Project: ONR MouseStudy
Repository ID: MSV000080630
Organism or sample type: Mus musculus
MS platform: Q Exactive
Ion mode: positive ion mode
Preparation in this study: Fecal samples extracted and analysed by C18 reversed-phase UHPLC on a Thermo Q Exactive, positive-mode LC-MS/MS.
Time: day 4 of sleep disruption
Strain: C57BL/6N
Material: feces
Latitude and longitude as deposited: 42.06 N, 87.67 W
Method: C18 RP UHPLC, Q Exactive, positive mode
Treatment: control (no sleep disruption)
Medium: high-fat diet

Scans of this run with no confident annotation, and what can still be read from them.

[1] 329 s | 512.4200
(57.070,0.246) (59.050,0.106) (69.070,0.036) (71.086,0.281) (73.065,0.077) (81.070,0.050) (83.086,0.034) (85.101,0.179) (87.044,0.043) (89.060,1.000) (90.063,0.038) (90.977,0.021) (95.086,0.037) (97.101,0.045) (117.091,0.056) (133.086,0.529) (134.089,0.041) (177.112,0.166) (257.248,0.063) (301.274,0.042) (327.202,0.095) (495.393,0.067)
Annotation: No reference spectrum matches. No formula scored well. Fragments with one fitting formula: 117.091 C6H13O2+, 89.060 C4H9O2+, 85.101 C6H13+, 73.065 C4H9O+, 71.086 C5H11+, 59.050 C3H7O+, 57.070 C4H9+. Often a marker: 89.060 (polyethylene glycol unit); isomers are possible.

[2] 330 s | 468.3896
(57.070,0.258) [C4H9+] (69.070,0.043) [C5H9+] (71.086,0.203) [C5H11+] (73.065,0.034) (81.070,0.043) [C6H9+] (83.086,0.035) (85.101,0.179) [C6H13+] (89.060,1.000) (90.063,0.033) (95.086,0.055) [C7H11+] (97.101,0.032) (98.984,0.033) (99.117,0.031) (133.086,0.471) (155.010,0.095) (177.112,0.147) (257.248,0.054) [C16H33O2+] (283.175,0.145) [C12H27O7+] (313.273,0.157) (314.277,0.037) (451.363,0.140) [C24H51O7+ loss of NH3] (452.366,0.040)
Annotation: [M+NH4]+ of C24H50O7; a weak lead is Hexaethylene glycol monododecyl ether, CCCCCCCCCCCCOCCOCCOCCOCCOCCOCCO or something close to it. Class: Organooxygen compounds.
Candidates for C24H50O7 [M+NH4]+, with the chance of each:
  0.56 Hexaethylene glycol monododecyl ether, CCCCCCCCCCCCOCCOCCOCCOCCOCCOCCO
  0.44 not listed

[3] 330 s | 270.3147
(55.055,0.038) [C4H7+] (57.070,0.429) [C4H9+] (67.055,0.040) (69.070,0.164) [C5H9+] (71.086,0.335) [C5H11+] (81.070,0.129) (83.086,0.087) [C6H11+] (85.101,0.225) [C6H13+] (93.070,0.070) (95.086,0.150) (97.101,0.092) [C7H13+] (107.086,0.033) (109.101,0.096) (111.117,0.025) [C8H15+] (121.101,0.041) (123.117,0.076) (133.102,0.022) (135.117,0.041) (161.132,0.023) (200.200,0.020) (228.233,0.077) (270.315,1.000) [C18H40N+ (precursor)]
Annotation: The ion is C18H40N+. A better scan would help confirm this.

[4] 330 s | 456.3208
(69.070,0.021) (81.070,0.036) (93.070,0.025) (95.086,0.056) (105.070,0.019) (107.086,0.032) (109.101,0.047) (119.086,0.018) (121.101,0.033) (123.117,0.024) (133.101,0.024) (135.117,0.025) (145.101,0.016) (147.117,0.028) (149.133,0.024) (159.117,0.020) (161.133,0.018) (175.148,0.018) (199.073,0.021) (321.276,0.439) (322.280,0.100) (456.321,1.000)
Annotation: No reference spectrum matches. Candidate ion formulas, none certain: C27H42N3O3+ (score 0.12, explains 92%). Fragments with one fitting formula: 149.133 C11H17+, 147.117 C11H15+, 135.117 C10H15+, 133.101 C10H13+, 123.117 C9H15+, 121.101 C9H13+, 109.101 C8H13+, 107.086 C8H11+, 95.086 C7H11+, 93.070 C7H9+, 81.070 C6H9+.

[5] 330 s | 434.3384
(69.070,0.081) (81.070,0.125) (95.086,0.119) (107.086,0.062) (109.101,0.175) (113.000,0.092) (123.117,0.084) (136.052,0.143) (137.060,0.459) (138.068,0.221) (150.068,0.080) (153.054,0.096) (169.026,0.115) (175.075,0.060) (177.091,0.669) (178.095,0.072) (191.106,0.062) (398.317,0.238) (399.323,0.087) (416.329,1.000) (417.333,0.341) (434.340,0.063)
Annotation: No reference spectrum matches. Candidate ion formulas, none certain: C25H44N3O3+ (score 0.86, explains 89%). If right, neutral C25H43N3O3, [M+H]+. Assuming C25H44N3O3+: peaks explained: 416.329 C25H42N3O2+, 398.317 C25H40N3O+, 191.106 C12H15O2+, 177.091 C11H13O2+, 175.075 C11H11O2+, 153.054 C8H9O3+, 137.060 C8H9O2+, 123.117 C9H15+, 109.101 C8H13+, 107.086 C8H11+, 95.086 C7H11+, 81.070 C6H9+, 69.070 C5H9+. Losses from the precursor: H2O to 416.329, 2 H2O to 398.317.

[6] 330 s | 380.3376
(57.070,0.237) [C4H9+] (69.070,0.033) (71.086,0.206) [C5H11+] (73.065,0.026) (81.070,0.027) (85.101,0.160) [C6H13+] (89.060,1.000) (90.063,0.048) (95.086,0.028) (97.101,0.035) (107.070,0.066) [C4H11O3+] (109.101,0.025) (129.048,0.101) (133.086,0.409) (134.089,0.029) (145.043,0.094) (151.097,0.064) [C6H15O4+] (177.113,0.114) (195.123,0.475) [C8H19O5+] (196.126,0.045) (363.312,0.289) [C20H43O5+ loss of NH3] (364.315,0.065)
Annotation: Likely 3,6,9,12-Tetraoxatetracosan-1-ol, CCCCCCCCCCCCOCCOCCOCCOCCO or a close isomer (C20H42O5, [M+NH4]+). Class: Organooxygen compounds.
Candidates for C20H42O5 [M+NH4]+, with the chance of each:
  0.79 3,6,9,12-Tetraoxatetracosan-1-ol, CCCCCCCCCCCCOCCOCCOCCOCCO
  0.05 2-[2-[2-[2-(5-methylundecoxy)ethoxy]ethoxy]ethoxy]ethanol, CCCCCCC(C)CCCCOCCOCCOCCOCCO
  0.16 not listed

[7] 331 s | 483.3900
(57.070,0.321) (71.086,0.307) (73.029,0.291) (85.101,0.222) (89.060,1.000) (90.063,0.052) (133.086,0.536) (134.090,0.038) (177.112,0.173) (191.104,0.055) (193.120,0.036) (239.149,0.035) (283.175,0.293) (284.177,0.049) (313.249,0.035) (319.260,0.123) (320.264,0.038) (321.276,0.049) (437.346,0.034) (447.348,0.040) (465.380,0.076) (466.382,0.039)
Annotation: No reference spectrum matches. No formula scored well. Fragments with one fitting formula: 89.060 C4H9O2+, 85.101 C6H13+, 73.029 C3H5O2+, 71.086 C5H11+, 57.070 C4H9+. Often a marker: 89.060 (polyethylene glycol unit); isomers are possible.

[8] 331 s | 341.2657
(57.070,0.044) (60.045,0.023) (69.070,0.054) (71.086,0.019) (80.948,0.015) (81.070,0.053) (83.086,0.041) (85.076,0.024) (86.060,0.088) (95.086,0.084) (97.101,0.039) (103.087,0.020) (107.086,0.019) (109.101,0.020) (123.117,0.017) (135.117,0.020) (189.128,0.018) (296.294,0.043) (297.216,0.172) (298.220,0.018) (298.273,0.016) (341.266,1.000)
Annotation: The ion is C18H38NaO4+. This ion alone may not settle the call.

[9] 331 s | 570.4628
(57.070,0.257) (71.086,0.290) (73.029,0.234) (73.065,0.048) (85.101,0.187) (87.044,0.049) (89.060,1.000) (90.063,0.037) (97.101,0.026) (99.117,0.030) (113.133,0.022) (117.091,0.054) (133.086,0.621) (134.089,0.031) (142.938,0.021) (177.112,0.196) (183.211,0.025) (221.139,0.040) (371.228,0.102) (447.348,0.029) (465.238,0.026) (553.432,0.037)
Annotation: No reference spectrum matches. No formula scored well. Fragments with one fitting formula: 117.091 C6H13O2+, 89.060 C4H9O2+, 85.101 C6H13+, 73.029 C3H5O2+, 71.086 C5H11+, 57.070 C4H9+. Often a marker: 89.060 (polyethylene glycol unit); isomers are possible.

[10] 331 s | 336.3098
(57.070,0.279) [C4H9+] (67.055,0.022) (69.045,0.059) (69.070,0.029) (71.086,0.240) [C5H11+] (81.070,0.073) [C6H9+] (83.086,0.063) [C6H11+] (85.101,0.189) [C6H13+] (89.060,1.000) (90.063,0.021) (95.085,0.085) [C7H11+] (97.101,0.063) [C7H13+] (107.070,0.065) [C4H11O3+] (109.101,0.051) [C8H13+] (121.101,0.024) (123.117,0.024) (133.086,0.215) (151.097,0.739) [C6H15O4+] (152.100,0.046) (319.285,0.117) [C18H39O4+ loss of NH3] (336.308,0.027) [C18H42NO4+ (precursor)]
Annotation: Likely Triethylene Glycol Monododecyl Ether, CCCCCCCCCCCCOCCOCCOCCO or a close isomer (C18H38O4, [M+NH4]+). Class: Organooxygen compounds.
Candidates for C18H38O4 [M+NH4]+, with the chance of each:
  0.79 Triethylene Glycol Monododecyl Ether, CCCCCCCCCCCCOCCOCCOCCO
  0.03 2-[2-[2-(10-methylundecoxy)ethoxy]ethoxy]ethanol, CC(C)CCCCCCCCCOCCOCCOCCO
  0.18 not listed

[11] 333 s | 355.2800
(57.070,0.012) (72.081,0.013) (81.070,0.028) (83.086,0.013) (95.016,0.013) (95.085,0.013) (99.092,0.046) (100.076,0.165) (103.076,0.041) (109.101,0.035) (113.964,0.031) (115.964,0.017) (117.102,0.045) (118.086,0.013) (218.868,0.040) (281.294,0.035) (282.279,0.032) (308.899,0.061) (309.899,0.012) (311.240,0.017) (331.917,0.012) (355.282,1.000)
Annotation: Ion formula probably C19H40NaO4+. This ion alone may not settle the call.

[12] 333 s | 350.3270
(57.070,0.379) [C4H9+] (71.086,0.376) [C5H11+] (73.029,0.350) [C3H5O2+] (85.101,0.240) [C6H13+] (89.060,0.917) (90.063,0.035) (99.117,0.021) (107.070,0.062) [C4H11O3+] (133.086,0.196) (151.097,1.000) [C6H15O4+] (152.100,0.058) (179.092,0.046) (333.301,0.056) [C19H41O4+ loss of NH3]
Annotation: [M+NH4]+ of C19H40O4; a weak lead is 2-[2-(2-tridecoxyethoxy)ethoxy]ethanol, CCCCCCCCCCCCCOCCOCCOCCO or something close to it. Class: Organooxygen compounds.
Candidates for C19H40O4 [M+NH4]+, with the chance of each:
  0.58 2-[2-(2-tridecoxyethoxy)ethoxy]ethanol, CCCCCCCCCCCCCOCCOCCOCCO
  0.07 2-[2-[2-(11-methyldodecoxy)ethoxy]ethoxy]ethanol, CC(C)CCCCCCCCCCOCCOCCOCCO
  0.35 not listed

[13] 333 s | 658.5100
(57.034,0.193) [C3H5O+] (57.070,0.120) [C4H9+] (59.050,0.837) [C3H7O+] (69.070,0.043) [C5H9+] (71.086,0.152) [C5H11+] (73.029,0.128) [C3H5O2+] (85.101,0.151) [C6H13+] (87.044,0.183) [C4H7O2+] (89.060,1.000) [C4H9O2+] (91.928,0.037) (99.081,0.030) (115.075,0.135) [C6H11O2+] (117.091,0.253) [C6H13O2+] (133.086,0.517) [C6H13O3+] (175.133,0.055) [C9H19O3+] (177.112,0.226) [C8H17O4+] (233.175,0.035) (279.234,0.031) (459.278,0.046) (558.860,0.033) (570.169,0.030) (649.371,0.031)
Annotation: [M+NH4]+ of C33H68O11; a weak lead is C13-Alcohol-10-ethoxylate, CCCCCCCCCCCCCOCCOCCOCCOCCOCCOCCOCCOCCOCCOCCO or something close to it. Class: Organooxygen compounds.
Candidates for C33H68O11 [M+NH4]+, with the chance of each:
  0.25 C13-Alcohol-10-ethoxylate, CCCCCCCCCCCCCOCCOCCOCCOCCOCCOCCOCCOCCOCCOCCO
  0.08 CCCCCCCCCCOCC(C)OCC(C)OCC(C)OCCOCCOCCOCCOCCOCCOCCO
  0.03 CCCCCCCCCOCC(C)OCC(C)OCC(C)OCC(C)OCCOCCOCCOCCOCCOCCO (in silico)
  0.64 not listed

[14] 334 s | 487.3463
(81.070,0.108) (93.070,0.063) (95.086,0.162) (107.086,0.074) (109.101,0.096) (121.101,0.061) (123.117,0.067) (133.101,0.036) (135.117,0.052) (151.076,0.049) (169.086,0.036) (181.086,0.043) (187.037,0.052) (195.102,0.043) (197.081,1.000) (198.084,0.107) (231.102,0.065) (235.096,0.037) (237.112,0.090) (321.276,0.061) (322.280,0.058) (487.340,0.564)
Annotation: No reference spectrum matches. No formula scored well. Fragments with one fitting formula: 135.117 C10H15+, 123.117 C9H15+, 121.101 C9H13+, 109.101 C8H13+, 107.086 C8H11+, 95.086 C7H11+, 93.070 C7H9+, 81.070 C6H9+.

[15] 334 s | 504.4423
(81.070,0.209) [C6H9+] (93.070,0.112) [C7H9+] (95.086,0.247) [C7H11+] (105.070,0.058) [C8H9+] (107.086,0.148) [C8H11+] (109.101,0.189) [C8H13+] (119.086,0.081) [C9H11+] (121.101,0.117) [C9H13+] (123.117,0.174) [C9H15+] (124.112,0.053) (133.101,0.080) [C10H13+] (135.117,0.115) [C10H15+] (136.053,0.329) [C8H8O2+•] (147.117,0.084) [C11H15+] (149.133,0.068) [C11H17+] (151.112,0.055) [C10H15O+] (159.117,0.064) [C12H15+] (161.133,0.058) [C12H17+] (197.081,1.000) (198.084,0.099) (231.102,0.070) (237.112,0.095)
Annotation: Ion C32H58NO3+, likely [M+NH4]+ of C32H54O3; structure open. A better scan would help confirm this.
